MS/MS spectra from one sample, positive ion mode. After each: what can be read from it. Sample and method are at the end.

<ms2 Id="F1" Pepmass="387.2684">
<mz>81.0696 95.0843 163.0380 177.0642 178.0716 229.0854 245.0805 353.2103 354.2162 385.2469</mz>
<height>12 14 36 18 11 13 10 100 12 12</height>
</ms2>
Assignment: Best ion formula, uncertain: C23H35N2O3+. A better scan would help confirm this. Retention time: 311 s.

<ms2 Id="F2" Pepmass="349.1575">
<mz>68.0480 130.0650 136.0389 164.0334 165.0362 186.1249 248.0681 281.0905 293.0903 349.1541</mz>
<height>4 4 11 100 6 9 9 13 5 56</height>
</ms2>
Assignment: Main product ions: 281.0905 C16H13N2O3+, 164.0334 C8H6NO3+. Best ion formula, uncertain: C21H21N2O3+. Retention time: 316 s.

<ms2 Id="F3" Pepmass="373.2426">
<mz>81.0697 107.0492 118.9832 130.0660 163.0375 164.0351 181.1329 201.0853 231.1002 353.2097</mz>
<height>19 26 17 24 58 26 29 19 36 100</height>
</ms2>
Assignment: By mass alone: 130.0660 C9H8N+, 81.0697 C6H9+. Often a marker: 130.0660 (indole methylene); isomers are possible. Retention time: 317 s.

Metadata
Species: Stachybotrys
Acquired on: Xevo G2 Q-Tof
Study design: Saprobic Stachybotrys fungi isolated from semi-arid regions of Brazil were cultured with different additives, likely to induce spirolactam/spirolactone metabolites. Each treatment has a matching blank (medium) sample.
Project: Stachybotrys at
Tags: spirolactans
